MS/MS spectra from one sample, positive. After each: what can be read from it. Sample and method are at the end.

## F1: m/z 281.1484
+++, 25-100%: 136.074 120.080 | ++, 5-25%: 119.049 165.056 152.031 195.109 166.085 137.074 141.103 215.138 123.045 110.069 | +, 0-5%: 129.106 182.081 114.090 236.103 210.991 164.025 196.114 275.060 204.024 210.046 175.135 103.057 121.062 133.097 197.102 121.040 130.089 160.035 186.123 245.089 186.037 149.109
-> C14H21N2O4+; most likely C14H20N2O4 as [M+H]+. No structure assigned. Retention 2.6 min.

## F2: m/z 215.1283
+++, 25-100%: 215.128 [C12H15N4+ precursor] | ++, 5-25%: 173.106 [C11H13N2+] | +, 0-5%: 158.080 174.107 133.075 [C8H9N2+] 110.070 [C5H8N3+] 109.073 183.080 198.100 199.105 175.097 [C9H11N4+] 122.077 132.078 124.089 172.088 156.081 [C11H10N+] 115.051 134.069 178.061 194.033 107.062 158.012 159.074 157.071 114.057 146.089 167.090 213.109 151.074 123.080 125.071 171.096
-> C12H15N4+; most likely C12H14N4 as [M+H]+. No structure assigned. A better scan would help confirm this. Estimated probability 0.92. Retention 2.6 min.

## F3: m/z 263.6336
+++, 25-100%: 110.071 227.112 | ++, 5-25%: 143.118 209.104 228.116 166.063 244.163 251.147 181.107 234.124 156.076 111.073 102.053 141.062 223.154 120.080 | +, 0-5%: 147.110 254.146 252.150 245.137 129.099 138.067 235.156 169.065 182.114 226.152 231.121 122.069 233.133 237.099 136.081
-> No annotation. Retention 2.6 min.

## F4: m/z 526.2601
+++, 25-100%: 227.114 [C9H15N4O3+] 110.071 [C5H8N3+] | ++, 5-25%: 209.105 [C14H13N2+] 215.130 437.222 [C15H31N7O8+•] 508.250 [C22H34N7O7+] 155.082 [C7H11N2O2+] 216.132 391.205 187.066 210.100 228.113 [C13H14N3O+] 251.150 [C12H19N4O2+] 166.070 [C5H12NO5+] 244.167 156.078 136.080 141.065 [C6H9N2O2+] 217.119 397.225 409.213 129.107 223.159 | +, 0-5%: 234.121 392.204 120.081 [C8H10N+] 419.198 420.200 [C18H26N7O5+] 237.102 [C15H13N2O+] 211.108 152.060 468.235 478.239 [C21H32N7O6+] 181.108 274.133 279.103
-> Tentatively CC(C)CC(NC(=O)CNC(=O)C(N)CCC(=O)O)C(=O)NC(Cc1cnc[nH]1)C(=O)NC(C)C(=O)O or a related isomer (C22H35N7O8, [M+H]+). Likely class: Polypeptides. A better scan would help confirm this. Estimated probability 0.51. Retention 2.7 min.
Chance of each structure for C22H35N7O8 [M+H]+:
0.22 CC(C)CC(NC(=O)CNC(=O)C(N)CCC(=O)O)C(=O)NC(Cc1cnc[nH]1)C(=O)NC(C)C(=O)O
0.03 CCC(C)C(NC(=O)CNC(=O)C(N)CCC(=O)O)C(=O)NC(Cc1cnc[nH]1)C(=O)NC(C)C(=O)O (in silico)
0.75 other

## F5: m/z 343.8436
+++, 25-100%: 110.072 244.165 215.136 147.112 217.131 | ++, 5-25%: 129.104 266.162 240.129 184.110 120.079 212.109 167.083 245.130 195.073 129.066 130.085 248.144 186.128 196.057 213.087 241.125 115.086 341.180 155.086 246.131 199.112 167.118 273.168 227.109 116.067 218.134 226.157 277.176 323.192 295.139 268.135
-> Low-mass fragments fit 115.086 C5H11N2O+. Retention 2.7 min.

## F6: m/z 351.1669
+++, 25-100%: 130.050 [C5H8NO3+] 120.080 [C8H10N+] 147.075 [C5H11N2O3+] 177.101 [C10H13N2O+] | ++, 5-25%: 121.086 221.128 [C12H17N2O2+] 178.108 267.137 166.091 175.118 [C6H15N4O2+] 148.080 116.068 213.082 103.056 | +, 0-5%: 166.067 341.862 199.065 169.992 256.165 159.082 242.195 188.105 229.137 331.108 231.076 195.109 101.066 131.050 294.149 187.078 113.040 127.047 224.125 251.040 265.072 327.148
-> Tentatively Gly-Phe-Gln, NCC(=O)NC(Cc1ccccc1)C(=O)NC(CCC(N)=O)C(=O)O or a related isomer (C16H22N4O5, [M+H]+). Estimated probability 0.67. Retention 2.7 min.
Chance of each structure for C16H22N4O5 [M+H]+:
0.67 Gly-Phe-Gln, NCC(=O)NC(Cc1ccccc1)C(=O)NC(CCC(N)=O)C(=O)O
0.33 other

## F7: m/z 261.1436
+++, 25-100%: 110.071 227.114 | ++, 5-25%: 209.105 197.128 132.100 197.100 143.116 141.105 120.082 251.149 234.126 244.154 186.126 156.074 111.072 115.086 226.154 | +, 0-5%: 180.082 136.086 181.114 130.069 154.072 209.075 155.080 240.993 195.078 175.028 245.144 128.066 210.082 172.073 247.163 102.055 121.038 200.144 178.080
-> Tentative composition C11H21N2O5+. A better scan would help confirm this. Some main peaks are unassigned, so the spectrum may be mixed. Retention 2.8 min.

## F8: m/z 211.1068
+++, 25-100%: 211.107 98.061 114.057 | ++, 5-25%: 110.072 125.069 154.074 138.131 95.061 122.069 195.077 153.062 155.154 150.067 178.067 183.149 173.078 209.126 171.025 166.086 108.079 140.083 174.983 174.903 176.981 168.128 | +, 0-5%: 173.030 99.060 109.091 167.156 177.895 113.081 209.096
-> C10H15N2O3+; most likely C10H14N2O3 as [M+H]+. No structure assigned. Retention 2.9 min.

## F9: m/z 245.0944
+++, 25-100%: 181.096 [C9H13N2O2+] | ++, 5-25%: 125.071 [C6H9N2O+] 182.100 153.101 [C8H13N2O+]
-> Tentatively Cyclo(L-Pro-OMet), C[S+]([O-])CCC1NC(=O)C2CCCN2C1=O or a related isomer (C10H16N2O3S, [M+H]+). Likely class: Carboxylic acids and derivatives. Estimated probability 0.63. Retention 2.9 min.
Chance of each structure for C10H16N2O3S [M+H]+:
0.63 Cyclo(L-Pro-OMet), C[S+]([O-])CCC1NC(=O)C2CCCN2C1=O
0.37 other

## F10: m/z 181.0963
+++, 25-100%: 181.096 [C9H13N2O2+ precursor] 125.070 [C6H9N2O+] | ++, 5-25%: 131.976 126.071 153.107 130.068 154.963 | +, 0-5%: 95.061 [C5H7N2+] 97.969 102.954 119.907 137.071 [C7H9N2O+] 125.047 108.070 160.028 97.081 113.964 100.074
-> Tentative composition C9H13N2O2+. Estimated probability 0.70. Retention 2.9 min.

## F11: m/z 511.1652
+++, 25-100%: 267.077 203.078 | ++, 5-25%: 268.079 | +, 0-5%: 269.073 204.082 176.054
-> Tentative composition C20H32N4NaO6S2+. Likely class: Carboxylic acids and derivatives. Estimated probability 0.88. Retention 2.9 min.

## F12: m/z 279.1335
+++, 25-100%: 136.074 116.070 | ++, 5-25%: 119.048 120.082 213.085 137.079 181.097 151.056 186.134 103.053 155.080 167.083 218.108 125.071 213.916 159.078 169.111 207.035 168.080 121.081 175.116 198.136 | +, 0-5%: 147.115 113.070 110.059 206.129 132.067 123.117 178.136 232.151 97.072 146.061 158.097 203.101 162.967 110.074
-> The ion is C14H19N2O4+. A better scan would help confirm this. Retention 2.9 min.

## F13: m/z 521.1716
+++, 25-100%: 217.080 245.077 [C9H13N2O6+] 259.092 [C10H15N2O6+] 241.080 [C10H13N2O5+] | ++, 5-25%: 182.045 [C8H8NO4+] 148.061 [C5H10NO4+] 172.059 [C5H8N4O3+•] 129.099 199.072 [C8H11N2O4+] 374.121 102.056 130.053 [C8H6N2+•] 260.093 173.094 116.073 110.065 165.103 199.098 [C11H11N4+] 412.152 [C14H26N3O11+] 277.109 518.712 218.088 242.076 [C9H12N3O5+] 388.677 197.085 263.174 [C15H23N2O2+] 188.105 228.046 [C4H10N3O8+] 128.046 [C4H6N3O2+] 231.100 [C14H15O3+] 191.029 [C5H7N2O6+] 355.184 [C17H27N2O6+] 214.080 [C8H12N3O4+] 230.113 [C9H16N3O4+] 311.194 [C16H27N2O4+] 171.117
-> C19H29N4O13+; most likely C19H28N4O13 as [M+H]+. No structure assigned. Estimated probability 0.81. Retention 3.2 min.
Chance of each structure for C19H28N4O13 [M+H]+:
0.09 NC(CC(=O)O)C(=O)NC(CCC(=O)O)C(=O)NC(CCC(=O)O)C(=O)NC(CCC(=O)O)C(=O)O (in silico)
0.03 NC(CC(=O)O)C(=O)NC(CCC(=O)O)C(=O)NC(CCC(=O)NC(CCC(=O)O)C(=O)O)C(=O)O (in silico)
0.88 other

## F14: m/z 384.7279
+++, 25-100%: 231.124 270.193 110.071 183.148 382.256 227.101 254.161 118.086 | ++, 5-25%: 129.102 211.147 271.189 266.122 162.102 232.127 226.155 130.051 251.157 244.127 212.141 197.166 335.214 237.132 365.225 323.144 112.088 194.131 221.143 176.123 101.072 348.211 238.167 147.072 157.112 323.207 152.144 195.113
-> Low-mass fragments fit 152.144 C10H18N+, 118.086 C5H12NO2+. Retention 3.2 min.

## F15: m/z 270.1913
+++, 25-100%: 211.143 [C11H19N2O2+] 183.148 [C10H19N2O+] | ++, 5-25%: 270.191 [C12H24N5O2+ precursor] 212.146 98.060 [C5H8NO+] 141.101 [C7H13N2O+] 184.151 166.122 [C10H16NO+] 138.127 [C9H16N+] | +, 0-5%: 253.166 [C12H21N4O2+] 113.107 110.061
-> Tentatively cyclo(L-Leu-Arg), CC(C)CC1NC(=O)C(CCCNC(=N)N)NC1=O or a related isomer (C12H23N5O2, [M+H]+). Likely class: Carboxylic acids and derivatives. Estimated probability 0.51. Retention 3.3 min.
Chance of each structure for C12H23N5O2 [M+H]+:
0.36 cyclo(L-Leu-Arg), CC(C)CC1NC(=O)C(CCCNC(=N)N)NC1=O
0.08 CCC(C)C1NC(=O)C(CCCNC(=N)N)NC1=O (in silico)
0.56 other

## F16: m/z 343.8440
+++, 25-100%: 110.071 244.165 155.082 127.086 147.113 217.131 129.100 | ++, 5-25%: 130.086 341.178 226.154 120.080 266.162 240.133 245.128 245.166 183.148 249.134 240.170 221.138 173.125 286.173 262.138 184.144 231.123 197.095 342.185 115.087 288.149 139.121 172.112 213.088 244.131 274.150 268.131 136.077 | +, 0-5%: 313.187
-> Low-mass fragments fit 120.080 C8H10N+, 115.087 C5H11N2O+. Possible markers: 120.080 (phenylalanine immonium). Retention 3.4 min.

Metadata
Instrument: maXis
Run type: medium control
Method: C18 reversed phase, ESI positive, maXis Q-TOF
Medium: BHI liquid medium
Dataset: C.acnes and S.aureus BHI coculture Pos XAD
